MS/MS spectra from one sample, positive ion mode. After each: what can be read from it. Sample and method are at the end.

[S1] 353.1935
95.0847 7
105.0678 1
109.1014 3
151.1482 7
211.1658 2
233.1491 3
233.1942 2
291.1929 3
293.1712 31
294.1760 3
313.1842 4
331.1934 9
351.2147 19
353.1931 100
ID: Tentative composition C17H30NaO6+. A better scan would help confirm this. Confidence 0.81. RT = 4.4 min.
Annotated peaks: 353.1931: C17H30NaO6+ precursor; 293.1712: C15H26NaO4+; 211.1658: C11H24NaO2+; 151.1482: C11H19+; 109.1014: C8H13+; 95.0847: C7H11+

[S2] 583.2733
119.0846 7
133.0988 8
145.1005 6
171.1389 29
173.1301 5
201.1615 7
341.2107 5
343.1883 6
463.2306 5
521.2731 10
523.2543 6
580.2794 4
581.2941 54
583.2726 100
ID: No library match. Formula: undetermined. Low-mass fragments fit 145.1005 C11H13+, 119.0846 C9H11+. RT = 4.3 min

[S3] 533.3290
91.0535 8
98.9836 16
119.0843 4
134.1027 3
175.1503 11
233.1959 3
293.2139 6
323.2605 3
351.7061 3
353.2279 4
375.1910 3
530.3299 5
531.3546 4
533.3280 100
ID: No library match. Formula: undetermined. Low-mass fragments fit 91.0535 C7H7+. Often a marker: 91.0535 (benzyl or tropylium); isomers are possible. RT = 4.2 min

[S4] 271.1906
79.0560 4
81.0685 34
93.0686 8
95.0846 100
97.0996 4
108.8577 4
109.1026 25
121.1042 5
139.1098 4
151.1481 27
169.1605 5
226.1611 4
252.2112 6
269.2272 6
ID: Ion formula C15H27O4+; adduct and structure open. A better scan would help confirm this. Confidence 0.94. RT = 4.4 min.
Annotated peaks: 151.1481: C11H19+; 95.0846: C7H11+; 93.0686: C7H9+

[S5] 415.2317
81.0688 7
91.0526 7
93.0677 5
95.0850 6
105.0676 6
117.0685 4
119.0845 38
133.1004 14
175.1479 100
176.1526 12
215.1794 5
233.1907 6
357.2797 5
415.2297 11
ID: Likely formula C21H34O8 ([M+H]+, ion C21H35O8+). Confidence 0.88. RT = 4.3 min.
Annotated peaks: 415.2297: C21H35O8+ precursor; 215.1794: C16H23+; 175.1479: C13H19+; 133.1004: C10H13+; 119.0845: C9H11+; 117.0685: C9H9+; 95.0850: C7H11+; 81.0688: C6H9+
Structure candidates for C21H34O8 [M+H]+, most likely first: CC(=O)OC(C)C=CC1=C(C)CC(OC2OC(CO)C(O)C(O)C2O)CC1(C)C (in silico): 0.11; not listed: 0.89

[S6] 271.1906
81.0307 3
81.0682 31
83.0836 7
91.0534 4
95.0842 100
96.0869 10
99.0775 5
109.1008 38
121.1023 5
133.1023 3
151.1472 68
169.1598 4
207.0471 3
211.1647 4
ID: Ion formula C15H27O4+; adduct and structure open. A better scan would help confirm this. Confidence 0.94. RT = 4.4 min.
Annotated peaks: 151.1472: C11H19+; 109.1008: C8H13+; 95.0842: C7H11+

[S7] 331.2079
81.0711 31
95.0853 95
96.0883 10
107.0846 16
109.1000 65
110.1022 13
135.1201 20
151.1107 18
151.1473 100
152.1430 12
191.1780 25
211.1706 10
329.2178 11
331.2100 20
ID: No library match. Formula: undetermined. Low-mass fragments fit 151.1473 C11H19+, 151.1107 C10H15O+, 107.0846 C8H11+, 95.0853 C7H11+. RT = 4.4 min

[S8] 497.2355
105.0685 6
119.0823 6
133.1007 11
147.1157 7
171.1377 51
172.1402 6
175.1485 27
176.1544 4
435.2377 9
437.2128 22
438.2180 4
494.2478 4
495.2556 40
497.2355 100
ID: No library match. Formula: undetermined. Mass differences fit C2H4O2 to 437.2128. Low-mass fragments fit 171.1377 C10H19O2+, 133.1007 C10H13+. RT = 4.3 min

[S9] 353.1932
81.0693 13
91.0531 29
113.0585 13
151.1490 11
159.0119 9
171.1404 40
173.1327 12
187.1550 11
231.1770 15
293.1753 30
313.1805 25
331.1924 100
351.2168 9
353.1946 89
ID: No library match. Formula: undetermined. Low-mass fragments fit 81.0693 C6H9+. RT = 4.3 min

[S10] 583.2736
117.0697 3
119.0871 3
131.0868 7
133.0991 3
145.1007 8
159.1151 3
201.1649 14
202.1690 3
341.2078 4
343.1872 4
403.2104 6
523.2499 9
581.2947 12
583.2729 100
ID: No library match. Formula: undetermined. Mass differences fit C2H4O2 to 523.2499. Low-mass fragments fit 145.1007 C11H13+, 117.0697 C9H9+. RT = 4.5 min

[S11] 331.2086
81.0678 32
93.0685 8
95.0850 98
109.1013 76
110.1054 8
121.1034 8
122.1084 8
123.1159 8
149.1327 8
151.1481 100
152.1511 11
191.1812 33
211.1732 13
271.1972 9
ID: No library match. Formula: undetermined. Low-mass fragments fit 123.1159 C9H15+, 95.0850 C7H11+. RT = 4.4 min

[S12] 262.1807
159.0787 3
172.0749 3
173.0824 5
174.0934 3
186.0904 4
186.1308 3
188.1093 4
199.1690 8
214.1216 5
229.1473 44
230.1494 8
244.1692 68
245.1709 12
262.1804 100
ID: Tentative composition C16H24NO2+. A better scan would help confirm this. RT = 4.5 min

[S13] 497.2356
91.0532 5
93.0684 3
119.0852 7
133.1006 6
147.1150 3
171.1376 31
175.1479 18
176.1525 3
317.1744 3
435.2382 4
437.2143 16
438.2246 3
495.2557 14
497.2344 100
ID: Tentative composition C23H38NaO10+. Confidence 0.68. RT = 4.3 min.
Annotated peaks: 497.2344: C23H38NaO10+ precursor; 437.2143: C23H33O8+; 175.1479: C13H19+; 171.1376: C10H19O2+; 133.1006: C10H13+; 119.0852: C9H11+; 91.0532: C7H7+

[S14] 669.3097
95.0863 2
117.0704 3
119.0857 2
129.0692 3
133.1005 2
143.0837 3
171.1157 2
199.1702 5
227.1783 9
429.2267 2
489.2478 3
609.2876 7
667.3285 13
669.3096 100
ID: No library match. Formula: undetermined. Mass differences fit C2H4O2 to 609.2876. Low-mass fragments fit 171.1157 C13H15+, 133.1005 C10H13+, 129.0692 C10H9+. RT = 4.6 min

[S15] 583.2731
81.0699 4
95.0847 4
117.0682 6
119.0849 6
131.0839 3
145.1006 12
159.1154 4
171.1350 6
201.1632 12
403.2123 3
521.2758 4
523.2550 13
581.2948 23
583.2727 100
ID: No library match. Formula: undetermined. Low-mass fragments fit 145.1006 C11H13+, 119.0849 C9H11+, 95.0847 C7H11+, 81.0699 C6H9+. RT = 4.4 min

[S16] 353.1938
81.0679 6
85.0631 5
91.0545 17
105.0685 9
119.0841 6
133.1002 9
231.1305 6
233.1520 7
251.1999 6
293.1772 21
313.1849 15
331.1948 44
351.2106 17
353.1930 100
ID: Tentative composition C17H30NaO6+. A better scan would help confirm this. RT = 4.4 min

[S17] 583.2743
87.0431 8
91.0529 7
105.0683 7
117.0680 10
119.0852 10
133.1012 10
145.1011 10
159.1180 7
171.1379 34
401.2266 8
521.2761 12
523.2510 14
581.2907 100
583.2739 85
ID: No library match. Formula: undetermined. Mass differences fit C2H4O2 to 523.2510. Low-mass fragments fit 145.1011 C11H13+, 119.0852 C9H11+. RT = 4.4 min

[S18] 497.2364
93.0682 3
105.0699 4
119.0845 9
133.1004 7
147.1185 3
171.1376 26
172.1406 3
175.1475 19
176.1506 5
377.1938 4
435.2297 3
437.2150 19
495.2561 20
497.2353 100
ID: Tentative composition C23H38NaO10+. Confidence 0.68. RT = 4.3 min.
Annotated peaks: 497.2353: C23H38NaO10+ precursor; 437.2150: C23H33O8+; 377.1938: C21H29O6+; 175.1475: C13H19+; 171.1376: C10H19O2+; 133.1004: C10H13+; 119.0845: C9H11+; 105.0699: C8H9+

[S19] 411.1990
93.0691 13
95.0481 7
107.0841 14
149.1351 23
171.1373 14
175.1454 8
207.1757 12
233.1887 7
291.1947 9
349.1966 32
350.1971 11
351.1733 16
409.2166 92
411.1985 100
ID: Likely formula C19H32O8 ([M+Na]+, ion C19H32NaO8+). RT = 4.2 min

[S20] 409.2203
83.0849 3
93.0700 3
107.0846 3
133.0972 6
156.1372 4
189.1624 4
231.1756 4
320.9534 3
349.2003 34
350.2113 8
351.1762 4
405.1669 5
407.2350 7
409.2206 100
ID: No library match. Formula: undetermined. Low-mass fragments fit 156.1372 C9H18NO+, 107.0846 C8H11+, 83.0849 C6H11+. RT = 4.2 min

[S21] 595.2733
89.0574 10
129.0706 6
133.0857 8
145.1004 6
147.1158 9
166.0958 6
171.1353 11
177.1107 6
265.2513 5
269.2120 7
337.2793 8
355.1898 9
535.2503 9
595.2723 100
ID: Tentative composition C28H44NaO12+. A better scan would help confirm this. RT = 4.4 min

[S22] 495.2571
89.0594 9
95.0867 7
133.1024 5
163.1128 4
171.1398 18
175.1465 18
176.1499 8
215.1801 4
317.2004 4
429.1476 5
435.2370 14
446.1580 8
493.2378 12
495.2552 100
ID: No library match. Formula: undetermined. Low-mass fragments fit 89.0594 C4H9O2+. Often a marker: 89.0594 (polyethylene glycol unit); isomers are possible. RT = 4.4 min

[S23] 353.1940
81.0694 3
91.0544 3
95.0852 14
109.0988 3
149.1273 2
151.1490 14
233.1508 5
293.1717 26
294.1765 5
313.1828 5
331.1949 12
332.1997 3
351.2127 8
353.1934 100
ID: Tentative composition C17H30NaO6+. A better scan would help confirm this. Confidence 0.81. RT = 4.4 min.
Annotated peaks: 353.1934: C17H30NaO6+ precursor; 293.1717: C15H26NaO4+; 233.1508: C13H22NaO2+; 95.0852: C7H11+; 91.0544: C7H7+; 81.0694: C6H9+

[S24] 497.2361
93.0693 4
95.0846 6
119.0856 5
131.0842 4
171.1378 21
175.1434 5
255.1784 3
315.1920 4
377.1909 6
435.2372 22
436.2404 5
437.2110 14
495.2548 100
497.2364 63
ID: Tentative composition C23H38NaO10+. RT = 4.2 min

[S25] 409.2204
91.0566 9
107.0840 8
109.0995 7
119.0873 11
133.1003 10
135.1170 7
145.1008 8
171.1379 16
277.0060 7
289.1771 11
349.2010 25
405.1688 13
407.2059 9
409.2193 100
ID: Tentative composition C20H34NaO7+. A better scan would help confirm this. RT = 4.3 min

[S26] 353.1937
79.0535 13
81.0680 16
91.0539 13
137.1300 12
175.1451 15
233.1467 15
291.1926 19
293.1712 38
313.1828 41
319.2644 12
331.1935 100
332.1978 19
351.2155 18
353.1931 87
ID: Tentative composition C17H30NaO6+. A better scan would help confirm this. RT = 4.4 min

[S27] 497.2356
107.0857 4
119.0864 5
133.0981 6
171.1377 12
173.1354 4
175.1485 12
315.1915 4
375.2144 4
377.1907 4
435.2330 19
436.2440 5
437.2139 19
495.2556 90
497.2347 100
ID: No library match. Formula: undetermined. Mass differences fit C2H4O2 to 437.2139. Low-mass fragments fit 171.1377 C10H19O2+. RT = 4.2 min

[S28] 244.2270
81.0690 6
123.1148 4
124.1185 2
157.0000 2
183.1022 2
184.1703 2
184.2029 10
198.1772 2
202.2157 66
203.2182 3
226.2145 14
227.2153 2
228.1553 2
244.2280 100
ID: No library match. Ranked ion formulas (unconfirmed): C14H30NO2+ 0.21. Mass differences fit H2O to 226.2145, C2H2O to 202.2157. RT = 4.2 min

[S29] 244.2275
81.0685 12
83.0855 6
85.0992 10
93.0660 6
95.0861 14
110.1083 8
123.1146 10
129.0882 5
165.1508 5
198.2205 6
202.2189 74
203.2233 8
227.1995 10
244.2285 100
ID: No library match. Formula: undetermined. Mass differences fit NH3 to 227.1995. Low-mass fragments fit 83.0855 C6H11+. RT = 4.2 min

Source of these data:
Species: Homo sapiens
Instrument: maXis
Sample metadata: method: maXis QTOF LC-MS
Project: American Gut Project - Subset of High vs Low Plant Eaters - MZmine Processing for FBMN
